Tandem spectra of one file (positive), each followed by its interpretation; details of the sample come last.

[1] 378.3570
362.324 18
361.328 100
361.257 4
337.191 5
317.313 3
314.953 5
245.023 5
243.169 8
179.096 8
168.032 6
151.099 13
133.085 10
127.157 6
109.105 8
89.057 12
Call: The ion is C21H48NO4+. A better scan would help confirm this. It comes off at 7.6 min.

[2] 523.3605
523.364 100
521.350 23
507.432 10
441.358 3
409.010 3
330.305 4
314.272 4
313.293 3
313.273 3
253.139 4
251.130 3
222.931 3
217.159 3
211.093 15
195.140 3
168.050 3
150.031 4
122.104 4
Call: The ion is C28H52NaO7+. A better scan would help confirm this. It comes off at 7.6 min.

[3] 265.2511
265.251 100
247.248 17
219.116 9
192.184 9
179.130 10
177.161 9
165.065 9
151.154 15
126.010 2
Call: The ion is C18H33O+. A better scan would help confirm this. It comes off at 7.6 min.

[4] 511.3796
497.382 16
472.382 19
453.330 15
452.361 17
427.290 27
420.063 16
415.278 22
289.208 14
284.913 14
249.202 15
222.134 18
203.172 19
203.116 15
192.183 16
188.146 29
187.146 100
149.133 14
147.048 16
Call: Ion formula probably C33H51O4+. A better scan would help confirm this. Much of the strong signal is not assigned to this ion. It comes off at 7.7 min.

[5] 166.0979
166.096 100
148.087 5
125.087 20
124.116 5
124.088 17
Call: Neutral losses: H2O to 148.087, C2H2O to 124.088. Ion formula probably C8H12N3O+. A better scan would help confirm this. It comes off at 7.7 min.

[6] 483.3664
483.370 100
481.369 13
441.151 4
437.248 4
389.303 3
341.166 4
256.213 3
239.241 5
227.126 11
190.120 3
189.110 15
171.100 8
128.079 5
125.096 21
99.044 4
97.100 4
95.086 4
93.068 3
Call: The ion is C28H51O6+. May be an in-source fragment. It comes off at 7.7 min.

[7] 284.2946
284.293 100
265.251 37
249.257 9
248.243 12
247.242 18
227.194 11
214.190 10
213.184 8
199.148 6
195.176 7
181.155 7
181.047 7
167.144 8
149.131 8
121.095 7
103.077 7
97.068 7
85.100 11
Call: Neutral losses: H2O + NH3 to 249.257. Fragment formulas: 249.257 C18H33+, 85.100 C6H13+. Ion formula probably C18H38NO+. It comes off at 7.7 min.

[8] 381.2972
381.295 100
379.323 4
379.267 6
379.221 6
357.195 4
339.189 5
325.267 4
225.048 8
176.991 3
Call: The ion is C21H42NaO4+. Another ion of the same compound would help confirm this. It comes off at 7.7 min.

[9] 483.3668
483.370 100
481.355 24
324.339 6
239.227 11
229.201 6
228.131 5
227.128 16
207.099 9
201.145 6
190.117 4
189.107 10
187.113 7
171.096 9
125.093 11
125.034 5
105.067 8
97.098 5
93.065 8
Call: The ion is C28H51O6+. May be an in-source fragment. It comes off at 7.7 min.

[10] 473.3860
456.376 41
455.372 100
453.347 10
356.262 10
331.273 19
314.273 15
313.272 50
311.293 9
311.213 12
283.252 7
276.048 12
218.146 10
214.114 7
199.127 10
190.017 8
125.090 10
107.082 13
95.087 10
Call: Ion formula probably C27H53O6+. It comes off at 7.7 min.

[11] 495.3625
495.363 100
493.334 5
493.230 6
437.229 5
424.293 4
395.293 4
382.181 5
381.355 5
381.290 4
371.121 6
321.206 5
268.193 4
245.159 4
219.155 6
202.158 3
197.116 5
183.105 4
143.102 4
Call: Ion formula probably C27H52NaO6+. Another ion of the same compound would help confirm this. It comes off at 7.8 min.

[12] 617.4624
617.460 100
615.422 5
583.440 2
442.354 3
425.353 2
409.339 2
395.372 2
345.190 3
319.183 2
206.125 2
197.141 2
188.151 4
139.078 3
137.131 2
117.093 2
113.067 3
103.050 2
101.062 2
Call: Ion formula probably C32H66NaO9+. Another ion of the same compound would help confirm this. It comes off at 7.8 min.

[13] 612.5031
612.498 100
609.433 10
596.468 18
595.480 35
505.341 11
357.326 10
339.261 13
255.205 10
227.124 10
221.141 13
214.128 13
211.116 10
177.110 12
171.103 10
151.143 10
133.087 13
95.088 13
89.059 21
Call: Neutral losses: NH3 to 595.480. Fragments with one fitting formula: 89.059 C4H9O2+. No confident formula. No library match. It comes off at 7.8 min.

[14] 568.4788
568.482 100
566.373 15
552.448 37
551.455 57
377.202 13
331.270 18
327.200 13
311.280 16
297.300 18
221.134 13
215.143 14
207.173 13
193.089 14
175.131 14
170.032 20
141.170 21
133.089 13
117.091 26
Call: Neutral losses: NH3 to 551.455. The ion is C30H66NO8+. A better scan would help confirm this. It comes off at 7.8 min.

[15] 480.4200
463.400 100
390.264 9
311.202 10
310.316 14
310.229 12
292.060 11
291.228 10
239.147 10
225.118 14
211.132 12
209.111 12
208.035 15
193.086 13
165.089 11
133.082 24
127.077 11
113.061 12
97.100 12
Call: Fragments with one fitting formula: 113.061 C6H9O2+, 97.100 C7H13+. No confident formula. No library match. It comes off at 7.9 min.

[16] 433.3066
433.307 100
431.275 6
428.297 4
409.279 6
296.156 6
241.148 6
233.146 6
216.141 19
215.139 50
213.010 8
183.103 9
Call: Ion formula probably C25H41N2O4+. It comes off at 7.9 min.

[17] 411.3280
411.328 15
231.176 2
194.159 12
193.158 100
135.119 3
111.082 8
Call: Formula candidates: C25H47O2S+, score 0.65; C28H43O2+, score 0.20. Under C25H47O2S+: assigned ions: 193.158 C13H21O+, 111.082 C7H11O+. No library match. It comes off at 7.9 min.

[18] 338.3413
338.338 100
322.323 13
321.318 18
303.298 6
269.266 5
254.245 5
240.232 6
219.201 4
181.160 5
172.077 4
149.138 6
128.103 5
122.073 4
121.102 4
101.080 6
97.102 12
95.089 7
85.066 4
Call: Fragments with one fitting formula: 121.102 C9H13+, 97.102 C7H13+. No confident formula. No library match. It comes off at 8.3 min.

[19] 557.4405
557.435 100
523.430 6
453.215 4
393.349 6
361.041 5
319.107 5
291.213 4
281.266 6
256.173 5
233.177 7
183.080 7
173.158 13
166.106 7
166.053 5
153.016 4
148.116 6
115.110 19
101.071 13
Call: Ion formula probably C30H62NaO7+. Another ion of the same compound would help confirm this. It comes off at 8.4 min.

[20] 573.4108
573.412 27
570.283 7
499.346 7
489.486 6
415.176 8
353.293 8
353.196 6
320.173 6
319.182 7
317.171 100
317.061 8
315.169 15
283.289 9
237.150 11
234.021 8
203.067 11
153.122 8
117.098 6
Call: C33H58NaO6+; most likely C33H58O6 as [M+Na]+. No structure assigned. A better scan would help confirm this. It comes off at 8.6 min.

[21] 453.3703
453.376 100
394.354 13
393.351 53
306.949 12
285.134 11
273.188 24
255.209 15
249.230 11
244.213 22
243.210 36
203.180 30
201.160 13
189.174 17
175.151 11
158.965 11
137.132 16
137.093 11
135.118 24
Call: Neutral losses: C2H4O2 to 393.351. The ion is C31H49O2+. A better scan would help confirm this. It comes off at 8.8 min.

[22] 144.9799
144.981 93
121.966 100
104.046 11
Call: Reads as inorganic or metal-containing ion. It comes off at 8.8 min.

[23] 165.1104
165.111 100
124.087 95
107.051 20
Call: Ion formula probably C6H14N4Na+. A better scan would help confirm this. It comes off at 8.8 min.

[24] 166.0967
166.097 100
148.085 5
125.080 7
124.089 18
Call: Neutral losses: H2O to 148.085. Ion formula probably C8H12N3O+. A better scan would help confirm this. It comes off at 8.9 min.

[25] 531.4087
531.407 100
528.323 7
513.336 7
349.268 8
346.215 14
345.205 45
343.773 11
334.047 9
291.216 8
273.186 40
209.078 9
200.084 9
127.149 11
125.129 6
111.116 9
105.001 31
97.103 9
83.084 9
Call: Fragment formulas: 127.149 C9H19+, 111.116 C8H15+, 105.001 C3H5O2S+, 83.084 C6H11+. The ion is C30H59O5S+. It comes off at 8.9 min.

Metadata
Species: Homo sapiens
Mass spectrometer: maXis
Preparation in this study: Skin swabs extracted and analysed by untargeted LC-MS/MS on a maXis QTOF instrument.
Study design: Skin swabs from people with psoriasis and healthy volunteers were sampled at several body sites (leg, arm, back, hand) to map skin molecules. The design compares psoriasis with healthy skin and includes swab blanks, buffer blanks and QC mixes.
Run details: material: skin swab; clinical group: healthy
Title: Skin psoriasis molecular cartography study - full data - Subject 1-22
Keywords: Skin, Psoriasis
Repository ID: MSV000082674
